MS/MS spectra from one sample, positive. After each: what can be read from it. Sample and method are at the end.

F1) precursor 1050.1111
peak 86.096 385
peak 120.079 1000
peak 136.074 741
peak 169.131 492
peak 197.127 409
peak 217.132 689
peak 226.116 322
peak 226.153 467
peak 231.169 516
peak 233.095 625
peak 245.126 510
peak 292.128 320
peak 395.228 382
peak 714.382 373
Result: By mass alone: 86.096 C5H12N+. It comes off at 5.5 min.

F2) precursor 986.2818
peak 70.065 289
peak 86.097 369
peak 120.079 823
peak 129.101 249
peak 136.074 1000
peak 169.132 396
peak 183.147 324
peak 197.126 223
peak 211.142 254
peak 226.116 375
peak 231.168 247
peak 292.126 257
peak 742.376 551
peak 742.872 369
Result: By mass alone: 120.079 C8H10N+, 86.097 C5H12N+, 70.065 C4H8N+. It comes off at 5.5 min.

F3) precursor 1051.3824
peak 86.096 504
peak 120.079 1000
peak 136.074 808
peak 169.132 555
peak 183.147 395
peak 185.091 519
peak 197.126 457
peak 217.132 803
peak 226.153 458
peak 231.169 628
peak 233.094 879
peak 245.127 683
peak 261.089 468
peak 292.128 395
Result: By mass alone: 120.079 C8H10N+, 86.096 C5H12N+. It comes off at 5.4 min.

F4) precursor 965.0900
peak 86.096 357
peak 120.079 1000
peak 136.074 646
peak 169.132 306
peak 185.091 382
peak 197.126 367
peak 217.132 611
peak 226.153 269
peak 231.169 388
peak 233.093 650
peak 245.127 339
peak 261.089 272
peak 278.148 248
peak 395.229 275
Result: By mass alone: 86.096 C5H12N+. It comes off at 5.4 min.

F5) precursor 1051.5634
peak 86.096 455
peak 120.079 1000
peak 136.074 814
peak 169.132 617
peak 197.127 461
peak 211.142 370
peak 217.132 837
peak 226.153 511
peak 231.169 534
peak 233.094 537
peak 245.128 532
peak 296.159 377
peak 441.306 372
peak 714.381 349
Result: By mass alone: 120.079 C8H10N+, 86.096 C5H12N+. It comes off at 5.5 min.

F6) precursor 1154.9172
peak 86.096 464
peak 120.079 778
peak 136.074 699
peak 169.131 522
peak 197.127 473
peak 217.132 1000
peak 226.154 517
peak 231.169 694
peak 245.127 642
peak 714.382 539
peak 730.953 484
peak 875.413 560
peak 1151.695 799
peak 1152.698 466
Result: By mass alone: 86.096 C5H12N+. It comes off at 5.5 min.

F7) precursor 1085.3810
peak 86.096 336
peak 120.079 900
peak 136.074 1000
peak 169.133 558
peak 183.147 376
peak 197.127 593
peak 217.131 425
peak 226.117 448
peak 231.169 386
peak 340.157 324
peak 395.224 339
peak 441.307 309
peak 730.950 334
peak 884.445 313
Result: By mass alone: 169.133 C9H17N2O+, 120.079 C8H10N+, 86.096 C5H12N+. It comes off at 5.3 min.

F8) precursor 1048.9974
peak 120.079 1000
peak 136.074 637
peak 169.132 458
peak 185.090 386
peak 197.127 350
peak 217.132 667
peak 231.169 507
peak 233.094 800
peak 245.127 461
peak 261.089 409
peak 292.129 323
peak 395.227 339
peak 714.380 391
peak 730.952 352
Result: Unassigned. It comes off at 5.3 min.

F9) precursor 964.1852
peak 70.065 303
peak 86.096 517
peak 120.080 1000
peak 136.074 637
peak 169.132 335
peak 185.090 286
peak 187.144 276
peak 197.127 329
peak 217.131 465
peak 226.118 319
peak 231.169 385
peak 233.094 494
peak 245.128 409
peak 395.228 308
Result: By mass alone: 120.080 C8H10N+, 86.096 C5H12N+, 70.065 C4H8N+. It comes off at 5.5 min.

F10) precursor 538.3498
peak 86.097 47 = C5H12N+
peak 104.106 252 = C5H14NO+
peak 124.998 64 = C2H6O4P+
peak 184.072 1000 = C5H15NO4P+
peak 185.075 88
peak 258.105 36
peak 337.274 25
peak 520.339 45 = C26H51NO7P+ (loss of H2O)
peak 538.350 302 = precursor
Result: Likely the lipid LPC 18:1;O (C26H52NO8P, [M+H]+). Confidence 0.90. It comes off at 5.9 min.

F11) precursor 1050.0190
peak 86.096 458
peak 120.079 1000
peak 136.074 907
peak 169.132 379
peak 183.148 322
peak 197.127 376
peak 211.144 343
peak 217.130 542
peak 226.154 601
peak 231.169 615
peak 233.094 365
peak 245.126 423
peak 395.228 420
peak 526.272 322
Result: By mass alone: 120.079 C8H10N+, 86.096 C5H12N+. It comes off at 5.6 min.

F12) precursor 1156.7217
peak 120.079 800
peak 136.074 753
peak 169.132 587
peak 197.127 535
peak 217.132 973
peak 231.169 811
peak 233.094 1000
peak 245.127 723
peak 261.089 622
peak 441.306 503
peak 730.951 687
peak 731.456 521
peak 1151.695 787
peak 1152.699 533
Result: No annotation. It comes off at 5.4 min.

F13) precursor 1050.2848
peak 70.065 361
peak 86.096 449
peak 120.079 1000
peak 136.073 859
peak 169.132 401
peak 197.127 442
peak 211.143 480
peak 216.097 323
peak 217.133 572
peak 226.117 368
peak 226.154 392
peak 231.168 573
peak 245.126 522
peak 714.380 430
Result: By mass alone: 86.096 C5H12N+, 70.065 C4H8N+. It comes off at 5.6 min.

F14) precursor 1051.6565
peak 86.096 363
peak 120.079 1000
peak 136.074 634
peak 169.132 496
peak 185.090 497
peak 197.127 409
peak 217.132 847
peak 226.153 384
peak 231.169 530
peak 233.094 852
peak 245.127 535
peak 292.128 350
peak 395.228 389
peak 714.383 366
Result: By mass alone: 120.079 C8H10N+, 86.096 C5H12N+. It comes off at 5.4 min.

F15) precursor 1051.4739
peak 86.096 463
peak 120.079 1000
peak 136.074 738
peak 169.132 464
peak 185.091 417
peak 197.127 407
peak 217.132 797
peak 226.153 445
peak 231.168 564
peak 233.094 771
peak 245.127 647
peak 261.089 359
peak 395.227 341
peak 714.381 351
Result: By mass alone: 86.096 C5H12N+. It comes off at 5.5 min.

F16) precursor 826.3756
peak 86.095 476 = C5H12N+
peak 120.079 1000 = C8H10N+
peak 129.100 364 = C6H13N2O+
peak 136.074 671 = C8H10NO+
peak 167.080 243 = C8H11N2O2+
peak 169.132 307 = C9H17N2O+
peak 183.147 370 = C10H19N2O+
peak 185.089 388
peak 197.124 262 = C5H17N4O4+
peak 217.131 456 = C13H17N2O+
peak 226.116 309
peak 226.153 313 = C11H20N3O2+
peak 233.093 462
peak 245.125 268
Result: Ion formula probably C43H52N7O10+. Confidence 0.54. It comes off at 5.4 min.

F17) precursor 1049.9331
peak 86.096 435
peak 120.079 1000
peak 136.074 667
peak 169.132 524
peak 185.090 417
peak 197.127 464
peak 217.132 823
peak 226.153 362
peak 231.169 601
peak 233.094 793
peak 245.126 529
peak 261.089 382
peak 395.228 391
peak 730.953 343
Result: By mass alone: 120.079 C8H10N+, 86.096 C5H12N+. It comes off at 5.4 min.

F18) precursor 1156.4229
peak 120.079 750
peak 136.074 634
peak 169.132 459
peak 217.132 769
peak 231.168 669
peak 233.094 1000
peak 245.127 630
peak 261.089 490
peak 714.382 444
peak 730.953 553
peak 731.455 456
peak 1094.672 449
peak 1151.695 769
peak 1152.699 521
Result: By mass alone: 120.079 C8H10N+. It comes off at 5.4 min.

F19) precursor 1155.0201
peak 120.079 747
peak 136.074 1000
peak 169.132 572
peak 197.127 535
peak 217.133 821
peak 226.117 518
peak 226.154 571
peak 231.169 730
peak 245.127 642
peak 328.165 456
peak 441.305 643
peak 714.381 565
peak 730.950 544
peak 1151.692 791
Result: No annotation. It comes off at 5.5 min.

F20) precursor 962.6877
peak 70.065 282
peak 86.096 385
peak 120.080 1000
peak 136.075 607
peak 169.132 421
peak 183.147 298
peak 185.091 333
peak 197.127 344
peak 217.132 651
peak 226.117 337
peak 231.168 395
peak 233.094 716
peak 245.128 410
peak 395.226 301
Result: By mass alone: 120.080 C8H10N+, 86.096 C5H12N+, 70.065 C4H8N+. It comes off at 5.4 min.

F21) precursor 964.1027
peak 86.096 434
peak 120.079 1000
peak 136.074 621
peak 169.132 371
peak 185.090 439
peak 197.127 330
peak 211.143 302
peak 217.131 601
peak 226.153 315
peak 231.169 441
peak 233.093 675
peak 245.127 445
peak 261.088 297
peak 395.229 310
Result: By mass alone: 86.096 C5H12N+. It comes off at 5.4 min.

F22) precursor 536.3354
peak 86.097 49 = C5H12N+
peak 104.106 124 = C5H14NO+
peak 146.978 79
peak 184.072 1000 = C5H15NO4P+
peak 185.078 53
peak 351.257 64
peak 475.244 68
peak 518.322 110 = C26H49NO7P+ (loss of H2O)
peak 519.327 78
peak 534.316 60
Result: A weak lead: LPC 18:2;O, C26H50NO8P, [M+H]+. Confidence 0.91. It comes off at 5.8 min.

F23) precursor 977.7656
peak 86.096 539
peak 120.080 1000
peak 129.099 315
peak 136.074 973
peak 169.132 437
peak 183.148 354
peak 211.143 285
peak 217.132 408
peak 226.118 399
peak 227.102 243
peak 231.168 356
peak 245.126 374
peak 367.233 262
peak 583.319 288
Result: By mass alone: 120.080 C8H10N+, 86.096 C5H12N+. It comes off at 5.3 min.

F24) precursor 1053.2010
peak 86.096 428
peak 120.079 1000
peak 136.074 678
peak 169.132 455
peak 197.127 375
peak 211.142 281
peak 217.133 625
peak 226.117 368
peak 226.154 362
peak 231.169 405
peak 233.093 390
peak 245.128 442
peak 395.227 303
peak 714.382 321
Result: By mass alone: 86.096 C5H12N+. It comes off at 5.5 min.

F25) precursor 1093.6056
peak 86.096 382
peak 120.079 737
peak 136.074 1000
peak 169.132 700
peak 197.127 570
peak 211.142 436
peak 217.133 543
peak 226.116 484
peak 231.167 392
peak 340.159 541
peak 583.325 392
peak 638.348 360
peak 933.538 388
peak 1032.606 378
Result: By mass alone: 86.096 C5H12N+. It comes off at 5.3 min.

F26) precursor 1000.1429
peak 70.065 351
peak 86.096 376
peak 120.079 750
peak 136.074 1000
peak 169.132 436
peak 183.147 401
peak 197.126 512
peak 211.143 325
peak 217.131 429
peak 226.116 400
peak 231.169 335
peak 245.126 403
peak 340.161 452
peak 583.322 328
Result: By mass alone: 86.096 C5H12N+, 70.065 C4H8N+. It comes off at 5.3 min.

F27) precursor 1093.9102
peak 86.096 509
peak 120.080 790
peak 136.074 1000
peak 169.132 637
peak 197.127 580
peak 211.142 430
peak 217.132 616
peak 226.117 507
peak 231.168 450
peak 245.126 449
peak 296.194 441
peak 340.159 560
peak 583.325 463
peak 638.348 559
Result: By mass alone: 120.080 C8H10N+, 86.096 C5H12N+. It comes off at 5.3 min.

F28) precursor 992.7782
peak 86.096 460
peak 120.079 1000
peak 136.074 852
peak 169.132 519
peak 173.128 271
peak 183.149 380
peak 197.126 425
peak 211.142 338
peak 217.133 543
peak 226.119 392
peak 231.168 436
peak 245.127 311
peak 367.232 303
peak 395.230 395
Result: By mass alone: 86.096 C5H12N+. It comes off at 5.3 min.

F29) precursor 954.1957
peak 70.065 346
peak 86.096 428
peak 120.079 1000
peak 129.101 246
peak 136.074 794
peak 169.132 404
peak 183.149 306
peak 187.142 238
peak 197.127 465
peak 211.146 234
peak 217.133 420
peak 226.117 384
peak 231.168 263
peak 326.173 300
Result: By mass alone: 86.096 C5H12N+, 70.065 C4H8N+. It comes off at 5.4 min.

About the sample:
Source given for the study: food metagenome
Mass spectrometer: maXis
Sample metadata: method: C18 reverse phase UHPLC, maXis Impact HD, ESI positive, LC-MS/MS; material: Bechamel Lasagna; extract: ethanol-water (19:1); food source: complex
Dataset: GFOP - Food - Italy - Italy plate1
